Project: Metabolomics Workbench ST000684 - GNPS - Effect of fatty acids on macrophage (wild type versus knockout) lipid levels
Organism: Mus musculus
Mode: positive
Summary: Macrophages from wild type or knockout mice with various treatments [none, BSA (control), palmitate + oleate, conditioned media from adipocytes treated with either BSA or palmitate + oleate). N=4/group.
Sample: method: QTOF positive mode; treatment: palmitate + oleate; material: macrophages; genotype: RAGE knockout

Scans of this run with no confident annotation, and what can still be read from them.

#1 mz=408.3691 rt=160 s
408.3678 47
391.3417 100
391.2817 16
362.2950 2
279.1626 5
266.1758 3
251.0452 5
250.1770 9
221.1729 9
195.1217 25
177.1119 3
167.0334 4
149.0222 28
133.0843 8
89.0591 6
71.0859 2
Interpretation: Losses from the precursor: NH3 to 391.3417. Ion formula probably C22H50NO5+. Confidence 0.66.
Structure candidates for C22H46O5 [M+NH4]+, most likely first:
0.21 2-[2-[2-(2-tetradecoxyethoxy)ethoxy]ethoxy]ethanol, CCCCCCCCCCCCCCOCCOCCOCCOCCO
0.14 CC(C)CCCC(C)CCCC(C)CCCOCC(O)COCC(O)CO
0.03 3-(3-hexadecoxy-2-hydroxypropoxy)propane-1,2-diol, CCCCCCCCCCCCCCCCOCC(O)COCC(O)CO
0.62 something else

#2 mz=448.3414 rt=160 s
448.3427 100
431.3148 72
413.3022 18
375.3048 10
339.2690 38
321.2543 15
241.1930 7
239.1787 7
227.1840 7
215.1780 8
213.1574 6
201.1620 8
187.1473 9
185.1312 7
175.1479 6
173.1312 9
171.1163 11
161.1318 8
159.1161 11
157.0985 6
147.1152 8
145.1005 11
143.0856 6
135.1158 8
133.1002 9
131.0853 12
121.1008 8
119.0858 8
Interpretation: Losses from the precursor: NH3 to 431.3148, H2O + NH3 to 413.3022. Fragments: 431.3148 C27H43O4+, 339.2690 C24H35O+, 171.1163 C13H15+, 159.1161 C12H15+, 145.1005 C11H13+, 131.0853 C10H11+. Likely the lipid MG 24:6 (C27H42O4, [M+NH4]+). Confidence 0.72.

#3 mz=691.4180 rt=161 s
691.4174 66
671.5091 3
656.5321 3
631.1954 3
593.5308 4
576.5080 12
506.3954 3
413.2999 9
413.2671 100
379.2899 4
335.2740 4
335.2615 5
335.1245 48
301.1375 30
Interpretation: Ion formula probably C40H60NaO8+. Confidence 0.56.

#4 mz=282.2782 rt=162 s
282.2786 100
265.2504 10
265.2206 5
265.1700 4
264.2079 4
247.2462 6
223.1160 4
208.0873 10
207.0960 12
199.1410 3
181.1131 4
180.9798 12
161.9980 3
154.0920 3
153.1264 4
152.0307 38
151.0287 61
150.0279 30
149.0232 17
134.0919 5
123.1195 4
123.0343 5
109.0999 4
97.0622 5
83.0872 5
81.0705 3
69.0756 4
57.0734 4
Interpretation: Losses from the precursor: NH3 to 265.2504. Ion formula probably C18H36NO+. This scan alone may not settle the call. Much of the strong signal is not assigned to this ion.

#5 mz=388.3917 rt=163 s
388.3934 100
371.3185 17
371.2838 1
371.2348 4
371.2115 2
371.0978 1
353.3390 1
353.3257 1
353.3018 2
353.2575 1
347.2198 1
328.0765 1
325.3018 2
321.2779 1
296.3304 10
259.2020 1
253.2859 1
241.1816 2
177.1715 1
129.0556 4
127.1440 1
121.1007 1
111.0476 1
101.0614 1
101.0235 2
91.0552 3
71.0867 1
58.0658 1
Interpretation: Ion formula C27H50N+; adduct and structure open.

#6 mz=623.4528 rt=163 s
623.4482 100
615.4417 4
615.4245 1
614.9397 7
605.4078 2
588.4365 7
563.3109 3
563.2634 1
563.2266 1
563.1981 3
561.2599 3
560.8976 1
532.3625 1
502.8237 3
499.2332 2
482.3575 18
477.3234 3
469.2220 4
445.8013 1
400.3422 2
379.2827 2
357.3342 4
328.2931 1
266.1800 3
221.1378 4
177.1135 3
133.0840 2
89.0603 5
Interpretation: Peaks explained: 477.3234 C28H45O6+, 379.2827 C23H39O4+, 357.3342 C22H45O3+. Ion formula probably C36H63O8+. Confidence 0.66.

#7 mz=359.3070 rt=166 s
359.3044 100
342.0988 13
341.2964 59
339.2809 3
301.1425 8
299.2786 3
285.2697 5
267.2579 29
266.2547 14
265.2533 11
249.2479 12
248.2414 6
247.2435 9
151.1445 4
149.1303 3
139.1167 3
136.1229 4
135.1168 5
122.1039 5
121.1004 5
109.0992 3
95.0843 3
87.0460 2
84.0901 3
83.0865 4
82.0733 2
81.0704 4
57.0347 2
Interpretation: Losses from the precursor: H2O to 341.2964. By mass alone: 135.1168 C10H15+, 121.1004 C9H13+, 81.0704 C6H9+.

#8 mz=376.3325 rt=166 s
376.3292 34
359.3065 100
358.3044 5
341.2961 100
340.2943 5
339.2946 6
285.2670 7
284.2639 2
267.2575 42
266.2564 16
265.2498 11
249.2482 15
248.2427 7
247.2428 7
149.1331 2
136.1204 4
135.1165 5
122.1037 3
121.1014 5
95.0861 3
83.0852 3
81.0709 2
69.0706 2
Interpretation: Losses from the precursor: NH3 to 359.3065, H2O + NH3 to 341.2961.

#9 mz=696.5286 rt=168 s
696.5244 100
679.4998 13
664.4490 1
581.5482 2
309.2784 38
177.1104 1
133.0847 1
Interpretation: Losses from the precursor: NH3 to 679.4998. Tentatively CCCCCCCCC=CCCCCCCCC(=O)OCCOCCOCCOCCOCCOCCOCCOCCOCCO or a related isomer (C36H70O11, [M+NH4]+). Likely class: Fatty Acyls. Confidence 0.59.
Structure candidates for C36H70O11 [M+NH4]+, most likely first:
0.59 CCCCCCCCC=CCCCCCCCC(=O)OCCOCCOCCOCCOCCOCCOCCOCCOCCO
0.41 something else

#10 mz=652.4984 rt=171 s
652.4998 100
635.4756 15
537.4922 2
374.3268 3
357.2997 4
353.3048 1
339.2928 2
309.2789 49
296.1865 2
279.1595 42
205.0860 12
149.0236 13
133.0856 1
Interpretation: Tentatively CCCCCCCCC=CCCCCCCCC(=O)OCCOCCOCCOCCOCCOCCOCCOCCO or a related isomer (C34H66O10, [M+NH4]+). Confidence 0.66.
Structure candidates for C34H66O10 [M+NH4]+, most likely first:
0.66 CCCCCCCCC=CCCCCCCCC(=O)OCCOCCOCCOCCOCCOCCOCCOCCO
0.34 something else

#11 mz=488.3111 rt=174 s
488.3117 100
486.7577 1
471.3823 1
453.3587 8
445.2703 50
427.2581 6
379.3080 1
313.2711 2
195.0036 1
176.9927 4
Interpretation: Tentatively the lipid LPE O-18:1 (C23H48NO6P, [M+Na]+). Confidence 0.69.

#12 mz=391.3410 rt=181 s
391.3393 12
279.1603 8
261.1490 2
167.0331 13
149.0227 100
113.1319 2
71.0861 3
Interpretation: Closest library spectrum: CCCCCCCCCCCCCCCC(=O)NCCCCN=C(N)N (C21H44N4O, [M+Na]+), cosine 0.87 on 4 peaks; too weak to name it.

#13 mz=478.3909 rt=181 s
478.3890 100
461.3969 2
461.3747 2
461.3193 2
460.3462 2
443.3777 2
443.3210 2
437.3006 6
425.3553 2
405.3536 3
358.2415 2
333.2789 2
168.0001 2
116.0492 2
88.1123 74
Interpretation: Ion formula C29H52NO4+; adduct and structure open. This scan alone may not settle the call. Confidence 0.95.

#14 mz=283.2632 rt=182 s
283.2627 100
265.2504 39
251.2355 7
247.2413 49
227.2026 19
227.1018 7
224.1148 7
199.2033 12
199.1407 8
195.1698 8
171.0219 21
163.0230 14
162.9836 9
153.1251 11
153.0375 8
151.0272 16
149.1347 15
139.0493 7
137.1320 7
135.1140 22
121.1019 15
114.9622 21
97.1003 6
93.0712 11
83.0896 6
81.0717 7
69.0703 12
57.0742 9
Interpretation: Losses from the precursor: CH4O to 251.2355, 2 H2O to 247.2413. Main product ions: 251.2355 C17H31O+, 247.2413 C18H31+, 121.1019 C9H13+, 69.0703 C5H9+. Ion formula C18H35O2+; adduct and structure open.

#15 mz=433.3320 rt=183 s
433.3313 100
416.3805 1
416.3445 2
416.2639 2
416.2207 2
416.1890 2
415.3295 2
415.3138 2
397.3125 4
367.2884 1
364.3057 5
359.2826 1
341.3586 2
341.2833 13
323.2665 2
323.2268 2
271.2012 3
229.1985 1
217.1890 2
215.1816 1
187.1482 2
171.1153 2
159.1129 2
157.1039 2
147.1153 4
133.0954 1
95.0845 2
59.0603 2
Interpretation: Tentatively the lipid MG 24:5 (C27H44O4, [M+H]+).

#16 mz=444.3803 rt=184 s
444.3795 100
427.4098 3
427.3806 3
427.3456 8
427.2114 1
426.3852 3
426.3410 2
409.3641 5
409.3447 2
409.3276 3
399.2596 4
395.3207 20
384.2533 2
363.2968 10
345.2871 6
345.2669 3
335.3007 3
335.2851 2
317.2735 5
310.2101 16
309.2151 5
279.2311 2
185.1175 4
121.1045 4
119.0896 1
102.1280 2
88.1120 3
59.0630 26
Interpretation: By mass alone: 102.1280 C6H16N+, 88.1120 C5H14N+.

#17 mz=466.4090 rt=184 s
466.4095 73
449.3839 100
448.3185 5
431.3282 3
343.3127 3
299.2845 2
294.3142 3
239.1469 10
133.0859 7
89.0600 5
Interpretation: Tentatively CCCCCCCCCCCCCCCOCCOCCOCCOCCOCCO or a related isomer (C25H52O6, [M+NH4]+). Likely class: Organooxygen compounds. Confidence 0.54.
Structure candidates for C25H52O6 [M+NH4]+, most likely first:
0.54 CCCCCCCCCCCCCCCOCCOCCOCCOCCOCCO
0.46 something else

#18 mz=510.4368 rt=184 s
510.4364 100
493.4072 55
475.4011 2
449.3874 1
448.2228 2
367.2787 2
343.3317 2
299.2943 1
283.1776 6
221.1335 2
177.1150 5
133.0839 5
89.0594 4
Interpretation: Losses from the precursor: NH3 to 493.4072. By mass alone: 89.0594 C4H9O2+.

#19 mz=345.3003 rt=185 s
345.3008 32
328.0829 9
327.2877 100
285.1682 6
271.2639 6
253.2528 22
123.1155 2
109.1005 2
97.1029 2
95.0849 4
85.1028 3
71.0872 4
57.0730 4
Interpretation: Losses from the precursor: H2O to 327.2877. Tentatively the lipid MG 17:0 (C20H40O4, [M+H]+). Confidence 0.62.
